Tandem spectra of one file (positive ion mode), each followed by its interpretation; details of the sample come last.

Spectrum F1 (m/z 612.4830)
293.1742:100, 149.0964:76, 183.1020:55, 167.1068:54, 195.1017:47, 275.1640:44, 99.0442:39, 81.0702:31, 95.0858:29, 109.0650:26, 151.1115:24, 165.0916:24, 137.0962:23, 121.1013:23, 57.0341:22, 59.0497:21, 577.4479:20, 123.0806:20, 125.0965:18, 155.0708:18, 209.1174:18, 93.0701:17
Losses from the precursor: H2O + NH3 to 577.4479. Ion formula probably C35H66NO7+. Elutes at 6.3 min.

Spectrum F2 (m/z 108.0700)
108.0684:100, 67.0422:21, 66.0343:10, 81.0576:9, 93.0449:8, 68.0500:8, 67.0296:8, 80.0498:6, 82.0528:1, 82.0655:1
By mass alone: 93.0449 C5H5N2+, 68.0500 C4H6N+, 66.0343 C4H4N+. Formula: undetermined. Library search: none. Elutes at 6.3 min.

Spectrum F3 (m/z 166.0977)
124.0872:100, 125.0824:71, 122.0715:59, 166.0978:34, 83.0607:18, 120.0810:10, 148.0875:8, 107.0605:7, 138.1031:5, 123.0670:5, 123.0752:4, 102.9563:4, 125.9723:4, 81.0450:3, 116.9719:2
Losses from the precursor: C2H2O to 124.0872. Likely formula C8H11N3O ([M+H]+, ion C8H12N3O+). Elutes at 6.3 min.
Candidates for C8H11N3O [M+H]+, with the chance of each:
  N-[(2-methylpyrimidin-4-yl)methyl]acetamide, CC(=O)NCc1ccnc(C)n1: 0.05
  CC(=O)Cc1cnc(C)nc1N (in silico): 0.05
  Cc1ncc(CCC=O)c(N)n1 (in silico): 0.03
  none of these: 0.87

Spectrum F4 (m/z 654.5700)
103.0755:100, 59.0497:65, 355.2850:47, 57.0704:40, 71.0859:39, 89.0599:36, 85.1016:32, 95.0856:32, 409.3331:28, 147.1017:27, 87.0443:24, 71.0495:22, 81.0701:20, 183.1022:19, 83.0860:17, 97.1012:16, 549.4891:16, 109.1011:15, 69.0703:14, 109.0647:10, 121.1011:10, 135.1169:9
Ion formula probably C39H76NO6+. Elutes at 6.4 min.

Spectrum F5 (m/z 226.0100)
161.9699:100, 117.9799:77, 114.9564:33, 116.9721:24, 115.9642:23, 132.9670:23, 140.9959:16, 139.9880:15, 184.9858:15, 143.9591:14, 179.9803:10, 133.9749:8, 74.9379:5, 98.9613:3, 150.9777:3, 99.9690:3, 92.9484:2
Reads as inorganic or metal-containing ion. Elutes at 6.4 min.

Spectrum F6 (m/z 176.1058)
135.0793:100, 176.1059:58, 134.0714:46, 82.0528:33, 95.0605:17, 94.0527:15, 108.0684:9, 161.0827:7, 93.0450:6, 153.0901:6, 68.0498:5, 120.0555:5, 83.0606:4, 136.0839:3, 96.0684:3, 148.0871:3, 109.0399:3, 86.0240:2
Formula: undetermined. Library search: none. Elutes at 6.5 min.

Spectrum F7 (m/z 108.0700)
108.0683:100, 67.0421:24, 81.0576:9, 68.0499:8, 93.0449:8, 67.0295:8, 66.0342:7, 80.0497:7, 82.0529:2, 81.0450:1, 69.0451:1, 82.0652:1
By mass alone: 93.0449 C5H5N2+, 68.0499 C4H6N+, 67.0295 C3H3N2+. Formula: undetermined. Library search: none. Elutes at 6.5 min.

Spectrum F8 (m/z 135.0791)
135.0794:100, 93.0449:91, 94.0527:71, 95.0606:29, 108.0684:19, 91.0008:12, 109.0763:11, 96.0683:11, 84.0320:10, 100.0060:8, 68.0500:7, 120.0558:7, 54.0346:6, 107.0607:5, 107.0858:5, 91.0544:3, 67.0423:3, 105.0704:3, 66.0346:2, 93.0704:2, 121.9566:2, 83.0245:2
Losses from the precursor: HCN to 108.0684. By mass alone: 95.0606 C5H7N2+, 93.0449 C5H5N2+, 68.0500 C4H6N+. Formula: undetermined. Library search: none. Elutes at 6.5 min.

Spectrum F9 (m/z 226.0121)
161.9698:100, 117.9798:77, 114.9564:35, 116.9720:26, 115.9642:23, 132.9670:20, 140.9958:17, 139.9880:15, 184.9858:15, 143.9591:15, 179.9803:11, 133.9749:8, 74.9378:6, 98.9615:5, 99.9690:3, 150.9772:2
Reads as inorganic or metal-containing ion. Elutes at 6.6 min.

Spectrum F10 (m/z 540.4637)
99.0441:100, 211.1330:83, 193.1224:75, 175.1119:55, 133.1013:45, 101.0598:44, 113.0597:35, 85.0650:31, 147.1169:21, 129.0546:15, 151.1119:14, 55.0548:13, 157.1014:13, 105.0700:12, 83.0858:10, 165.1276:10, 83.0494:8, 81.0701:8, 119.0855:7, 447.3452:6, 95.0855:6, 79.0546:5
Ion formula probably C32H62NO5+. Elutes at 6.6 min.

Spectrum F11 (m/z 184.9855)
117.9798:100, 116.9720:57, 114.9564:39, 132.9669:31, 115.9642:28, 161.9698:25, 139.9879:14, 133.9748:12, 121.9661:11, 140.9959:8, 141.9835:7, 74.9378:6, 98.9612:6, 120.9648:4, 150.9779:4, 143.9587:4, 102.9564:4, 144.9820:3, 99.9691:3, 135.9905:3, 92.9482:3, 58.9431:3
Reads as inorganic or metal-containing ion. Elutes at 6.6 min.

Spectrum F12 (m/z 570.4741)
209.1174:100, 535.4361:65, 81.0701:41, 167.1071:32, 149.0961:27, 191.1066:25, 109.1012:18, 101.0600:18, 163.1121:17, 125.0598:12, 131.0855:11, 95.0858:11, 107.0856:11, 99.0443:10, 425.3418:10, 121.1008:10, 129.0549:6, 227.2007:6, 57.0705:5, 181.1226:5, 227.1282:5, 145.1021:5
Losses from the precursor: H2O + NH3 to 535.4361. Ion formula probably C33H64NO6+. Another ion of the same compound would help confirm this. Elutes at 6.6 min.

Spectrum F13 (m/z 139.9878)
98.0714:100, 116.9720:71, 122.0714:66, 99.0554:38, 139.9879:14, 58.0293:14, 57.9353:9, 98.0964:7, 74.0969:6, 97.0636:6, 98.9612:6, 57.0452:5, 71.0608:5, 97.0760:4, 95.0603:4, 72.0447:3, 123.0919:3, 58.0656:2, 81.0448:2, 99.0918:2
Reads as inorganic or metal-containing ion. A better scan would help confirm this. Elutes at 6.6 min.

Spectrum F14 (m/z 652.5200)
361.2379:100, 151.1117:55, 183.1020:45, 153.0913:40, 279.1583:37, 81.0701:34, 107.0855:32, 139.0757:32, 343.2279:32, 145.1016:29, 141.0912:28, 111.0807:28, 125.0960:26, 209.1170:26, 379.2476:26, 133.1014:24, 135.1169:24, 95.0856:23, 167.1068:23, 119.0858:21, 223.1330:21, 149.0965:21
By mass alone: 145.1016 C11H13+, 107.0855 C8H11+, 81.0701 C6H9+. Formula: undetermined. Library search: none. Elutes at 6.7 min.

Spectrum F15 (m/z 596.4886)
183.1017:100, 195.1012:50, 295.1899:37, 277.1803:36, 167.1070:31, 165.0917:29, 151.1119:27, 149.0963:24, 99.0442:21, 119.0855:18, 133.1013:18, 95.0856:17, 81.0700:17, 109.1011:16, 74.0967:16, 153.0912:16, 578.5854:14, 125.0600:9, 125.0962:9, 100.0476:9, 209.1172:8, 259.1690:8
Likely formula C35H62O6 ([M+NH4]+, ion C35H66NO6+). Elutes at 6.7 min.

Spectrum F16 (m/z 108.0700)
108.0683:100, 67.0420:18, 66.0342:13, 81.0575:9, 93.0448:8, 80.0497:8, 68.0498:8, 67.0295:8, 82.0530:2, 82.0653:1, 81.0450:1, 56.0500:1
By mass alone: 93.0448 C5H5N2+, 80.0497 C5H6N+, 66.0342 C4H4N+. Formula: undetermined. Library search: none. Elutes at 6.7 min.

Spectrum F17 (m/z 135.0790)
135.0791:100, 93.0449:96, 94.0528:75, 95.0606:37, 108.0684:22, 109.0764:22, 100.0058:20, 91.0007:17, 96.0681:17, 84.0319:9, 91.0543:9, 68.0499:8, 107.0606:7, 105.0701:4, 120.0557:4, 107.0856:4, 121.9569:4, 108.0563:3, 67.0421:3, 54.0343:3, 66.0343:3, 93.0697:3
Losses from the precursor: HCN to 108.0684. By mass alone: 95.0606 C5H7N2+, 93.0449 C5H5N2+, 91.0543 C7H7+. Formula: undetermined. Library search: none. Elutes at 6.7 min.

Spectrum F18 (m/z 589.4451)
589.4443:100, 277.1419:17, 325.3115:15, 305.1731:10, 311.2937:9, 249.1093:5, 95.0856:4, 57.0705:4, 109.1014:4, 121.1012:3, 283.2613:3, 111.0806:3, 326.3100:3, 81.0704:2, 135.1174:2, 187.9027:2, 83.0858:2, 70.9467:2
By mass alone: 109.1014 C8H13+, 95.0856 C7H11+, 57.0705 C4H9+. Formula: undetermined. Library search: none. Elutes at 6.7 min.

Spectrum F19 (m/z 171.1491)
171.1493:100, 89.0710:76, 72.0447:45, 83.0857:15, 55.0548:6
Likely formula C9H18N2O ([M+H]+, ion C9H19N2O+). Elutes at 6.8 min.
Candidates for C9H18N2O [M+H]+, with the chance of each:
  3-Cyclohexyl-1,1-dimethylurea, CN(C)C(=O)NC1CCCCC1: 0.28
  none of these: 0.72

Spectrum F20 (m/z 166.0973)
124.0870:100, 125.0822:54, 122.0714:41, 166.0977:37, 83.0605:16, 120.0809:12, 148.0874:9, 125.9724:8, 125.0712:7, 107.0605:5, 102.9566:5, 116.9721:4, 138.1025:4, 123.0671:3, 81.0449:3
Losses from the precursor: C2H2O to 124.0870. Likely formula C8H11N3O ([M+H]+, ion C8H12N3O+). Elutes at 6.8 min.
Candidates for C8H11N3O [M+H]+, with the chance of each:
  N-[(2-methylpyrimidin-4-yl)methyl]acetamide, CC(=O)NCc1ccnc(C)n1: 0.05
  CC(=O)Cc1cnc(C)nc1N (in silico): 0.05
  Cc1ncc(CCC=O)c(N)n1 (in silico): 0.03
  none of these: 0.87

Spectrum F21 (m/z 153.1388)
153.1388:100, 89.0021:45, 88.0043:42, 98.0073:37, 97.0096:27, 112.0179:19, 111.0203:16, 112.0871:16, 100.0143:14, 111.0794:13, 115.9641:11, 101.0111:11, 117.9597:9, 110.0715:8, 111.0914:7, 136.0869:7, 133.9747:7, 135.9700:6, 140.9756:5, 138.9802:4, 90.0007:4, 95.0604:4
Losses from the precursor: C3H6 to 111.0914. Composition C9H17N2+; not identified further. Another ion of the same compound would help confirm this. Much of the strong signal is not assigned to this ion. Elutes at 6.9 min.

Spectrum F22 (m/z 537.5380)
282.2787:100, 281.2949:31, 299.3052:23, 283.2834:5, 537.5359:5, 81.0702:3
[M+H]+ of C34H68N2O2; probably N-[2-(hexadecanoylamino)ethyl]hexadecanamide, CCCCCCCCCCCCCCCC(=O)NCCNC(=O)CCCCCCCCCCCCCCC or a near isomer. Class: Fatty Acyls. Elutes at 6.9 min.
Candidates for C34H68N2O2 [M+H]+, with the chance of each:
  N-[2-(hexadecanoylamino)ethyl]hexadecanamide, CCCCCCCCCCCCCCCC(=O)NCCNC(=O)CCCCCCCCCCCCCCC: 0.73
  2-hexyl-N-[2-(2-hexyldecanoylamino)ethyl]decanamide, CCCCCCCCC(CCCCCC)C(=O)NCCNC(=O)C(CCCCCC)CCCCCCCC: 0.04
  none of these: 0.23

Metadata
Source: Homo sapiens
MS platform: Q Exactive
Run details: method: C18 positive ESI, Q Exactive; extract: ethanol-water (9:1); clinical group: healthy; material: vagina
Study: Amerindians UrbanizationGradient
